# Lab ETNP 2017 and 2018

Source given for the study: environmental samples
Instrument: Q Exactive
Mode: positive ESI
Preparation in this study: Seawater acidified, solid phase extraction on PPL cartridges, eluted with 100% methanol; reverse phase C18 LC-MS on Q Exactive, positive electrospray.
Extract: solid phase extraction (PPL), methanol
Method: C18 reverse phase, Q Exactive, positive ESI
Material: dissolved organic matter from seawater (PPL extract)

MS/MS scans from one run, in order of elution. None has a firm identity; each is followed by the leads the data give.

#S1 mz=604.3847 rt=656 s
strong (>30%): 87.044 [C4H7O2+] 177.127 [C12H17O+] 207.102 [C12H15O3+] 263.164 [C16H23O3+]
medium (5-30%): 121.065 [C8H9O+] 163.075 [C10H11O2+] 219.138 [C14H19O2+]
Result: [M+NH4]+ of C34H50O8, probably Cc1cc(CCC(=O)OCCOCCOCCOC(=O)CCc2cc(C)c(O)c(C(C)(C)C)c2)cc(C(C)(C)C)c1O. Class: Benzene and substituted derivatives.
Chance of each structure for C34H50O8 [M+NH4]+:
  Cc1cc(CCC(=O)OCCOCCOCCOC(=O)CCc2cc(C)c(O)c(C(C)(C)C)c2)cc(C(C)(C)C)c1O: 85%
  other: 15%

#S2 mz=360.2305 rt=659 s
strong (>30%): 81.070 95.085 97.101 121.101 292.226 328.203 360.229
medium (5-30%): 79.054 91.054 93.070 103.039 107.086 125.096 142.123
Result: Small ions: 142.123 C8H16NO+, 125.096 C8H13O+, 121.101 C9H13+, 107.086 C8H11+, 103.039 C4H7O3+, 97.101 C7H13+, 95.085 C7H11+, 93.070 C7H9+, 91.054 C7H7+, 81.070 C6H9+, 79.054 C6H7+.

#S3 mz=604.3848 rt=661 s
strong (>30%): 87.044 [C4H7O2+] 177.127 [C12H17O+] 207.102 [C12H15O3+] 263.164 [C16H23O3+]
medium (5-30%): 121.065 [C8H9O+] 163.075 [C10H11O2+] 219.138 [C14H19O2+]
Result: [M+NH4]+ of C34H50O8, probably Cc1cc(CCC(=O)OCCOCCOCCOC(=O)CCc2cc(C)c(O)c(C(C)(C)C)c2)cc(C(C)(C)C)c1O.
Chance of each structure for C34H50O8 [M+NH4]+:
  Cc1cc(CCC(=O)OCCOCCOCCOC(=O)CCc2cc(C)c(O)c(C(C)(C)C)c2)cc(C(C)(C)C)c1O: 85%
  other: 15%

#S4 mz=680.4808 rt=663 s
strong (>30%): 383.141 [C22H24O4P+] 439.203 [C26H32O4P+] 495.266 [C30H40O4P+] 551.329 [C34H48O4P+] 607.391 [C38H56O4P+]
medium (5-30%): 327.078 [C18H16O4P+] 663.454 [C42H64O4P+]
Result: [M+NH4]+ of C42H63O4P, probably Tris(2,4-di-tert-butylphenyl)phosphate, CC(C)(C)c1ccc(OP(=O)(Oc2ccc(C(C)(C)C)cc2C(C)(C)C)Oc2ccc(C(C)(C)C)cc2C(C)(C)C)c(C(C)(C)C)c1. Class: Organic phosphoric acids and derivatives.
Chance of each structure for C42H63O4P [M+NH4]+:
  Tris(2,4-di-tert-butylphenyl)phosphate, CC(C)(C)c1ccc(OP(=O)(Oc2ccc(C(C)(C)C)cc2C(C)(C)C)Oc2ccc(C(C)(C)C)cc2C(C)(C)C)c(C(C)(C)C)c1: 84%
  other: 16%

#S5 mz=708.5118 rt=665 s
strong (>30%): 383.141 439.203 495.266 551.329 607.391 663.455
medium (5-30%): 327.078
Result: Tentative formulas, best first: C44H71NO4P+, score 0.15. Losses from the precursor: C2H7N to 663.455.

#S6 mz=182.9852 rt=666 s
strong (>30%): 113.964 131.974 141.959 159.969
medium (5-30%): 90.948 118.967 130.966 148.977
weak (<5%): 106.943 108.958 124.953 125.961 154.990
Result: Probably not a sample metabolite as such: iron adduct ion, FeC5H7N2O2+.

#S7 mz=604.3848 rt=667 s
strong (>30%): 87.044 [C4H7O2+] 177.127 [C12H17O+] 207.102 [C12H15O3+] 263.164 [C16H23O3+]
medium (5-30%): 121.065 [C8H9O+] 163.075 [C10H11O2+] 219.138 [C14H19O2+]
weak (<5%): 475.232
Result: [M+NH4]+ of C34H50O8, probably Cc1cc(CCC(=O)OCCOCCOCCOC(=O)CCc2cc(C)c(O)c(C(C)(C)C)c2)cc(C(C)(C)C)c1O.
Chance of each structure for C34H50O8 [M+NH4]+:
  Cc1cc(CCC(=O)OCCOCCOCCOC(=O)CCc2cc(C)c(O)c(C(C)(C)C)c2)cc(C(C)(C)C)c1O: 85%
  other: 15%

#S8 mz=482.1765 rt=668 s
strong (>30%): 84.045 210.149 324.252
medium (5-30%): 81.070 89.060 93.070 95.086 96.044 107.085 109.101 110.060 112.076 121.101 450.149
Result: Losses from the precursor: CH4O to 450.149. Small ions: 121.101 C9H13+, 112.076 C6H10NO+, 110.060 C6H8NO+, 109.101 C8H13+, 107.085 C8H11+, 96.044 C5H6NO+, 95.086 C7H11+, 93.070 C7H9+, 89.060 C4H9O2+, 84.045 C4H6NO+, 81.070 C6H9+.

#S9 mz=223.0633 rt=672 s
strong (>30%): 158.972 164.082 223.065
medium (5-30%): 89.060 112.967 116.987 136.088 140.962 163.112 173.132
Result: Small ions: 89.060 C4H9O2+.

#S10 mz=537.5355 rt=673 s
strong (>30%): 282.279 [C18H36NO+]
medium (5-30%): 254.248 [C16H32NO+] 281.295 [C18H37N2+] 299.305 [C18H39N2O+] 310.310 [C20H40NO+] 537.536 [C34H69N2O2+ (precursor)]
Result: Tentatively N-[2-(hexadecanoylamino)ethyl]hexadecanamide, CCCCCCCCCCCCCCCC(=O)NCCNC(=O)CCCCCCCCCCCCCCC or a related isomer (C34H68N2O2, [M+H]+).
Chance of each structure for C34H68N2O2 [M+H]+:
  N-[2-(hexadecanoylamino)ethyl]hexadecanamide, CCCCCCCCCCCCCCCC(=O)NCCNC(=O)CCCCCCCCCCCCCCC: 57%
  CCCCCCCCCCCCCCCCCC(=O)NCCNC(=O)CCCCCCCCCCCCC (in silico): 4%
  other: 39%

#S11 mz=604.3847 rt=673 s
strong (>30%): 87.044 [C4H7O2+] 177.127 [C12H17O+] 207.102 [C12H15O3+] 263.164 [C16H23O3+]
medium (5-30%): 121.065 [C8H9O+] 163.076 [C10H11O2+] 219.139 [C14H19O2+]
Result: [M+NH4]+ of C34H50O8, probably Cc1cc(CCC(=O)OCCOCCOCCOC(=O)CCc2cc(C)c(O)c(C(C)(C)C)c2)cc(C(C)(C)C)c1O.
Chance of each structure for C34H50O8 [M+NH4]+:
  Cc1cc(CCC(=O)OCCOCCOCCOC(=O)CCc2cc(C)c(O)c(C(C)(C)C)c2)cc(C(C)(C)C)c1O: 85%
  other: 15%

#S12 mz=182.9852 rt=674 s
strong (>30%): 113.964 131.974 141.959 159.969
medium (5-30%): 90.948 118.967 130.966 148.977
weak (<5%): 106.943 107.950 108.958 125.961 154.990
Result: Probably not a sample metabolite as such: iron adduct ion, FeC5H7N2O2+.

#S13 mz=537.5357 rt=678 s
strong (>30%): 281.295 [C18H37N2+] 282.279 [C18H36NO+]
medium (5-30%): 254.247 [C16H32NO+] 299.305 [C18H39N2O+] 310.311 [C20H40NO+] 537.538 [C34H69N2O2+ (precursor)]
weak (<5%): 271.274 309.325
Result: Tentatively N-[2-(hexadecanoylamino)ethyl]hexadecanamide, CCCCCCCCCCCCCCCC(=O)NCCNC(=O)CCCCCCCCCCCCCCC or a related isomer (C34H68N2O2, [M+H]+). Class: Fatty Acyls.
Chance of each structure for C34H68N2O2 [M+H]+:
  N-[2-(hexadecanoylamino)ethyl]hexadecanamide, CCCCCCCCCCCCCCCC(=O)NCCNC(=O)CCCCCCCCCCCCCCC: 57%
  CCCCCCCCCCCCCCCCCC(=O)NCCNC(=O)CCCCCCCCCCCCC (in silico): 4%
  other: 39%

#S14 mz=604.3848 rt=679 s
strong (>30%): 177.127 [C12H17O+] 207.102 [C12H15O3+] 263.164 [C16H23O3+]
medium (5-30%): 87.044 [C4H7O2+] 121.065 [C8H9O+] 163.076 [C10H11O2+] 219.138 [C14H19O2+]
Result: [M+NH4]+ of C34H50O8, probably Cc1cc(CCC(=O)OCCOCCOCCOC(=O)CCc2cc(C)c(O)c(C(C)(C)C)c2)cc(C(C)(C)C)c1O. Class: Benzene and substituted derivatives.
Chance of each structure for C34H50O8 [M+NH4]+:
  Cc1cc(CCC(=O)OCCOCCOCCOC(=O)CCc2cc(C)c(O)c(C(C)(C)C)c2)cc(C(C)(C)C)c1O: 85%
  other: 15%

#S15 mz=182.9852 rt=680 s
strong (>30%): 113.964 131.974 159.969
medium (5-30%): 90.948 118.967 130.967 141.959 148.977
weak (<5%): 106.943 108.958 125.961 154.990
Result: Probably not a sample metabolite as such: iron adduct ion, FeC5H7N2O2+.

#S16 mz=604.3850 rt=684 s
strong (>30%): 87.044 [C4H7O2+] 177.128 [C12H17O+] 207.102 [C12H15O3+] 263.164 [C16H23O3+]
medium (5-30%): 121.065 [C8H9O+] 163.075 [C10H11O2+] 219.138 [C14H19O2+]
weak (<5%): 427.305
Result: [M+NH4]+ of C34H50O8, probably Cc1cc(CCC(=O)OCCOCCOCCOC(=O)CCc2cc(C)c(O)c(C(C)(C)C)c2)cc(C(C)(C)C)c1O. Class: Benzene and substituted derivatives.
Chance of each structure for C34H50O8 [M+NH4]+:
  Cc1cc(CCC(=O)OCCOCCOCCOC(=O)CCc2cc(C)c(O)c(C(C)(C)C)c2)cc(C(C)(C)C)c1O: 85%
  other: 15%

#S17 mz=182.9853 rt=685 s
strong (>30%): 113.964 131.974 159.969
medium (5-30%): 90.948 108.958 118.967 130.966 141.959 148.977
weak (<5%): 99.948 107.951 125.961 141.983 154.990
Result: Probably not a sample metabolite as such: iron adduct ion, FeC5H7N2O2+.

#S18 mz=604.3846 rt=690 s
strong (>30%): 87.044 [C4H7O2+] 177.128 [C12H17O+] 207.102 [C12H15O3+] 263.164 [C16H23O3+]
medium (5-30%): 121.065 [C8H9O+] 163.075 [C10H11O2+] 219.138 [C14H19O2+]
weak (<5%): 111.044 [C6H7O2+] 427.305 [C24H43O6+]
Result: [M+NH4]+ of C34H50O8, probably Cc1cc(CCC(=O)OCCOCCOCCOC(=O)CCc2cc(C)c(O)c(C(C)(C)C)c2)cc(C(C)(C)C)c1O.
Chance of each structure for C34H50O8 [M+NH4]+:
  Cc1cc(CCC(=O)OCCOCCOCCOC(=O)CCc2cc(C)c(O)c(C(C)(C)C)c2)cc(C(C)(C)C)c1O: 84%
  other: 16%

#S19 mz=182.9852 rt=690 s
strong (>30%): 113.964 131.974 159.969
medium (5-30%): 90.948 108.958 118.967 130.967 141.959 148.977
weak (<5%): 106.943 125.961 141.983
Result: Probably not a sample metabolite as such: iron adduct ion, FeC5H7N2O2+.

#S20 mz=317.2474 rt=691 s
strong (>30%): 317.248 [C21H33O2+ (precursor)]
medium (5-30%): 81.070 [C6H9+] 88.962 93.070 [C7H9+] 95.086 [C7H11+] 121.101 [C9H13+] 125.096 [C8H13O+] 151.828 161.132 [C12H17+] 191.143 [C13H19O+] 215.144 [C15H19O+] 227.040 285.221 [C20H29O+] 299.126
Result: Tentative composition C21H33O2+.
Chance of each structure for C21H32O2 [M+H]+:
  COC(C)C1=C(C=CC(C)=CC=CC(C)=CCO)C(C)(C)CC1: 19%
  pregnenolone, CC(=O)C1CCC2C3CC=C4CC(O)CCC4(C)C3CCC12C: 4%
  other: 77%

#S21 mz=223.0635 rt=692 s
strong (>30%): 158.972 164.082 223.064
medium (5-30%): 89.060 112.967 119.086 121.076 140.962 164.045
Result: Small ions: 121.076 C7H9N2+, 89.060 C4H9O2+.

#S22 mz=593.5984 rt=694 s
strong (>30%): 309.326 [C20H41N2+] 310.310 [C20H40NO+]
medium (5-30%): 327.337 [C20H43N2O+] 593.597 [C38H77N2O2+ (precursor)]
Result: [M+H]+ of C38H76N2O2; probably CCCCCCCCCCCCCCCCCC(=O)NCCNC(=O)CCCCCCCCCCCCCCCCC or a near isomer. Class: Fatty Acyls.
Chance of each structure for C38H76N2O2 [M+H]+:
  CCCCCCCCCCCCCCCCCC(=O)NCCNC(=O)CCCCCCCCCCCCCCCCC: 75%
  other: 25%

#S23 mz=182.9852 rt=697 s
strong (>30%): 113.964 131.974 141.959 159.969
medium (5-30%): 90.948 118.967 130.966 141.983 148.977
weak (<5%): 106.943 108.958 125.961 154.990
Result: Probably not a sample metabolite as such: iron adduct ion, FeC5H7N2O2+.

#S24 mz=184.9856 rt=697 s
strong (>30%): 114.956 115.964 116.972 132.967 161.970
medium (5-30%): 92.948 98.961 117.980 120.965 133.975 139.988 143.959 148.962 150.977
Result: Reads as inorganic or metal-containing ion.

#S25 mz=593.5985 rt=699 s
strong (>30%): 310.310 [C20H40NO+]
medium (5-30%): 309.326 [C20H41N2+] 327.337 [C20H43N2O+] 593.599 [C38H77N2O2+ (precursor)]
Result: [M+H]+ of C38H76N2O2; probably CCCCCCCCCCCCCCCCCC(=O)NCCNC(=O)CCCCCCCCCCCCCCCCC or a near isomer.
Chance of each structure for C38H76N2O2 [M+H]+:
  CCCCCCCCCCCCCCCCCC(=O)NCCNC(=O)CCCCCCCCCCCCCCCCC: 75%
  other: 25%

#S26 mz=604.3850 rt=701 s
strong (>30%): 177.127 [C12H17O+] 207.102 [C12H15O3+] 263.164 [C16H23O3+]
medium (5-30%): 87.044 [C4H7O2+] 121.065 [C8H9O+] 163.075 [C10H11O2+] 219.138 [C14H19O2+]
Result: [M+NH4]+ of C34H50O8, probably Cc1cc(CCC(=O)OCCOCCOCCOC(=O)CCc2cc(C)c(O)c(C(C)(C)C)c2)cc(C(C)(C)C)c1O.
Chance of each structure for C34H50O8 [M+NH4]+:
  Cc1cc(CCC(=O)OCCOCCOCCOC(=O)CCc2cc(C)c(O)c(C(C)(C)C)c2)cc(C(C)(C)C)c1O: 85%
  other: 15%

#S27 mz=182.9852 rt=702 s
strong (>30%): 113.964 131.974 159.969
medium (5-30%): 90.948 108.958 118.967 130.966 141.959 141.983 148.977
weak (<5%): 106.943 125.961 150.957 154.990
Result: Probably not a sample metabolite as such: iron adduct ion, FeC5H7N2O2+.

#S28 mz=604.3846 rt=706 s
strong (>30%): 87.044 [C4H7O2+] 177.127 [C12H17O+] 207.102 [C12H15O3+] 263.164 [C16H23O3+]
medium (5-30%): 121.065 [C8H9O+] 163.076 [C10H11O2+] 219.138 [C14H19O2+]
Result: [M+NH4]+ of C34H50O8, probably Cc1cc(CCC(=O)OCCOCCOCCOC(=O)CCc2cc(C)c(O)c(C(C)(C)C)c2)cc(C(C)(C)C)c1O.
Chance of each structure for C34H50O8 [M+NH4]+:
  Cc1cc(CCC(=O)OCCOCCOCCOC(=O)CCc2cc(C)c(O)c(C(C)(C)C)c2)cc(C(C)(C)C)c1O: 85%
  other: 15%

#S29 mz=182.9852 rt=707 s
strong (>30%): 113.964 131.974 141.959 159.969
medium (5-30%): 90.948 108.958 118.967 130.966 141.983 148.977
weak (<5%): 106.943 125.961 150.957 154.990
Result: Probably not a sample metabolite as such: iron adduct ion, FeC5H7N2O2+.
